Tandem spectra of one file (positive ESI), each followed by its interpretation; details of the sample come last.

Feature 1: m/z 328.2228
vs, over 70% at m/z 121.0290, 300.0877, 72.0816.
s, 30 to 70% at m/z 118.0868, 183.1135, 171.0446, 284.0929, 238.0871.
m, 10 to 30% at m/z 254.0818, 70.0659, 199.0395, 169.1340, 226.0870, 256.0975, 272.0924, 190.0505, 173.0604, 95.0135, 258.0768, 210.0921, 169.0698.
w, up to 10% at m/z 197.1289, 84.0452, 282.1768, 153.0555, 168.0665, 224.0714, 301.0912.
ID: Ion formula probably C16H30N3O4+. RT = 455 s

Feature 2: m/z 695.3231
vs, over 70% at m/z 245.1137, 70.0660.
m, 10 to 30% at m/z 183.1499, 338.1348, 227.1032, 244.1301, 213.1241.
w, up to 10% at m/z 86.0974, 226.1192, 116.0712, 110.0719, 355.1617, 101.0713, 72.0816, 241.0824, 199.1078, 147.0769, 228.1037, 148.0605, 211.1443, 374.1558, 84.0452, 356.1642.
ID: Fragments with one fitting formula: 116.0712 C5H10NO2+, 110.0719 C5H8N3+, 86.0974 C5H12N+, 70.0660 C4H8N+. RT = 455 s

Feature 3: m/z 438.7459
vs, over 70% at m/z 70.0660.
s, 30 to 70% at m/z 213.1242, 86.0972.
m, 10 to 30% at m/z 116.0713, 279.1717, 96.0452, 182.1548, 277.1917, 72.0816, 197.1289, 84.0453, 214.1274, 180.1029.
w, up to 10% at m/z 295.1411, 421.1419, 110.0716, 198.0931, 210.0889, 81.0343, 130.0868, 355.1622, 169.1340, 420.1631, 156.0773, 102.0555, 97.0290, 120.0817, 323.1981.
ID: Fragments with one fitting formula: 116.0713 C5H10NO2+, 110.0716 C5H8N3+, 96.0452 C5H6NO+, 86.0972 C5H12N+, 84.0453 C4H6NO+, 81.0343 C5H5O+, 72.0816 C4H10N+, 70.0660 C4H8N+. RT = 455 s

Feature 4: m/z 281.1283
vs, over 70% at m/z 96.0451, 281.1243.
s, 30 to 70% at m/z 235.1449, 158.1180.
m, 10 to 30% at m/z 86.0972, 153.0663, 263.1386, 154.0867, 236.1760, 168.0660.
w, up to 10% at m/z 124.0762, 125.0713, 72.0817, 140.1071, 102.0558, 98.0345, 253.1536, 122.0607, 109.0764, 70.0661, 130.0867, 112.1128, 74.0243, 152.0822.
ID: Ion formula probably C17H17N2O2+. RT = 455 s

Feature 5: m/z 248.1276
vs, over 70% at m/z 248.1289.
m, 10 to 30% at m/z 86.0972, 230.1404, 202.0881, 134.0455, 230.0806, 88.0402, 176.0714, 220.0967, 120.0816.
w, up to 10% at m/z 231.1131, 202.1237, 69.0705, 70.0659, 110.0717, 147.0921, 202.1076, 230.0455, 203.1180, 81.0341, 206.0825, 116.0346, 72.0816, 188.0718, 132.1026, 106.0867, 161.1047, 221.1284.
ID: Mass differences fit C2H4 to 220.0967, C3H6 to 206.0825, CH2O2 to 202.1237. Ion formula probably C14H18NO3+. RT = 455 s

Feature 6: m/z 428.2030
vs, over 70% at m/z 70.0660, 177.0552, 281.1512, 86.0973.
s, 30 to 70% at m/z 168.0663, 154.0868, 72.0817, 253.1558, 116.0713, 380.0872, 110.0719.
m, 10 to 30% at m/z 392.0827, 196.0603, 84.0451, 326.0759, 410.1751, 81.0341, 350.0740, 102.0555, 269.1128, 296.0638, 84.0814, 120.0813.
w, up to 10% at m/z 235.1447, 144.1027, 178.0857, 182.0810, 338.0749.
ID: Likely metal adduct ion. RT = 455 s

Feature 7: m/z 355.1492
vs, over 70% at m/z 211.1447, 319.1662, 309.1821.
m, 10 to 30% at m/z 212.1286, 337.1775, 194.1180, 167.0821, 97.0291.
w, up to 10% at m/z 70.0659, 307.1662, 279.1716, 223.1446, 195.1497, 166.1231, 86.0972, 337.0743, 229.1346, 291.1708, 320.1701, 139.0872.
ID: Ion formula probably C16H23N2O7+. Another ion of the same compound would help confirm this. RT = 455 s

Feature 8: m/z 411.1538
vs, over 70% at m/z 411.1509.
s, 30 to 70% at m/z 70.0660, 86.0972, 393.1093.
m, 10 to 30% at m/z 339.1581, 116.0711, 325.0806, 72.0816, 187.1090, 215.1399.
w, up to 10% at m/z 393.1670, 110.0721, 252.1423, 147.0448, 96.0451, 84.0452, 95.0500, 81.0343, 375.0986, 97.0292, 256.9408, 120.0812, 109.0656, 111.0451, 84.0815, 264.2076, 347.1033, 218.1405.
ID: Fragments with one fitting formula: 116.0711 C5H10NO2+, 110.0721 C5H8N3+, 96.0451 C5H6NO+, 95.0500 C6H7O+, 86.0972 C5H12N+, 84.0452 C4H6NO+, 72.0816 C4H10N+, 70.0660 C4H8N+. RT = 455 s

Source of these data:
Source given for the study: cereal vinegar sediment (food)
Mass spectrometer: Q Exactive HF-X
Study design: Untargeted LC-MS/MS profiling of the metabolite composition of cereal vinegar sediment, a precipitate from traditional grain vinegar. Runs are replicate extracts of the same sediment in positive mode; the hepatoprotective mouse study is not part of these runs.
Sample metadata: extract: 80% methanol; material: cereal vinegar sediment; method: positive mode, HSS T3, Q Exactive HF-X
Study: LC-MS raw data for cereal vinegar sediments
